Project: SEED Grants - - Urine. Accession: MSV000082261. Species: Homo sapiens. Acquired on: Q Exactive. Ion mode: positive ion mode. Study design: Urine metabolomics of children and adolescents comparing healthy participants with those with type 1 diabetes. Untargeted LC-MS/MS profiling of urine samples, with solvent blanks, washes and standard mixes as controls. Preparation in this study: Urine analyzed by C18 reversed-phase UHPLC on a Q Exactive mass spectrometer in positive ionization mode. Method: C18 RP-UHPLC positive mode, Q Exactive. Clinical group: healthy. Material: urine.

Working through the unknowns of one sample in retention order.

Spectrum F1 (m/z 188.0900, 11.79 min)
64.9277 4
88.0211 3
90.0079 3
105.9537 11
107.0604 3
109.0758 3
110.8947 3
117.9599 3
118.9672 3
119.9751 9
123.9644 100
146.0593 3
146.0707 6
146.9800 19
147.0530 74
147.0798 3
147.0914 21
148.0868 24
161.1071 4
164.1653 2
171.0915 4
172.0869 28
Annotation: Unknown.

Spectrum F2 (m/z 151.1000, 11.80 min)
69.0450 43 C3H5N2+ (C4H6N2 lost)
83.0604 51 C4H7N2+ (C3H4N2 lost)
87.0040 24
88.0042 72
93.0447 16 C5H5N2+ (C2H6N2 lost)
97.0095 43
109.0760 37 C6H9N2+ (CH2N2 lost)
110.0601 14
110.0713 49 C5H8N3+ (C2H3N lost)
110.0838 15
111.0202 21
111.0553 10
111.0666 29 C4H7N4+ (C3H4 lost)
113.9636 8
115.9640 15
123.0916 9
124.0868 28 C6H10N3+ (HCN lost)
133.0760 20
133.9744 8
134.0711 64 C7H8N3+ (NH3 lost)
135.0663 12 C6H7N4+ (CH4 lost)
151.0976 100 precursor
Annotation: Ion formula probably C7H11N4+.

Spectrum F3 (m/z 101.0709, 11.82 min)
59.0608 100 C2H7N2+ (C2H2O lost)
60.0448 11 C2H6NO+ (C2H3N lost)
61.0400 17
101.0710 5 precursor
Annotation: C4H9N2O+; most likely C4H8N2O as [M+H]+. No structure assigned.
Chance of each structure for C4H8N2O [M+H]+: N-(1-aminoethylidene)acetamide, CC(=O)N=C(C)N 0.10 | N-(methyliminomethyl)acetamide, CN=CNC(C)=O 0.05 | something else 0.85

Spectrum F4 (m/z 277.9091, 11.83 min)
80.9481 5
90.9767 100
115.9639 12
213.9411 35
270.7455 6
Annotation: Reads as inorganic or metal-containing ion.

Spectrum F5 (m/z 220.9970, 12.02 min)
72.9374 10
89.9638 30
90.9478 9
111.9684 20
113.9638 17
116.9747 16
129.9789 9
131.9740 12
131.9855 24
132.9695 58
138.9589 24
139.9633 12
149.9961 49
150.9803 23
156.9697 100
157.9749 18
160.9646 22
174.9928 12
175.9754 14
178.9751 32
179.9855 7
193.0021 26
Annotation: Reads as inorganic or metal-containing ion.

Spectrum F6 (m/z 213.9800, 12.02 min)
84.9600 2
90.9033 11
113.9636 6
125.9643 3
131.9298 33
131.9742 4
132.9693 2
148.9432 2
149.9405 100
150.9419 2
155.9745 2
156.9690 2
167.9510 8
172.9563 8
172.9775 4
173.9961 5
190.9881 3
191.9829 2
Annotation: Reads as inorganic or metal-containing ion.

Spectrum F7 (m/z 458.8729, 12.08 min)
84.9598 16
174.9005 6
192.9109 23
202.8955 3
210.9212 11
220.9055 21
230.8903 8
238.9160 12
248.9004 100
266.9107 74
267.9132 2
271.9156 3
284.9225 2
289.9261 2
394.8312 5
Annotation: Reads as inorganic or metal-containing ion.

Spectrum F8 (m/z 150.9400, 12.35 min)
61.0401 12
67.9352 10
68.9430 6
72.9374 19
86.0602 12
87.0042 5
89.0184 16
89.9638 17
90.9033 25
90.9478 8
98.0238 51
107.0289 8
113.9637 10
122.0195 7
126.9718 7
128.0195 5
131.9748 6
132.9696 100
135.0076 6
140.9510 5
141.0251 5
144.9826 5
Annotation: Reads as inorganic or metal-containing ion.

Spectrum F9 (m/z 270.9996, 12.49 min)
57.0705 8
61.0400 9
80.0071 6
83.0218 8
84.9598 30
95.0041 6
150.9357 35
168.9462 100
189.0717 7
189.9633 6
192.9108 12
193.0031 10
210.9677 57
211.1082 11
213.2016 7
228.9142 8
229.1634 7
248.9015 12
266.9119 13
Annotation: Reads as inorganic or metal-containing ion.
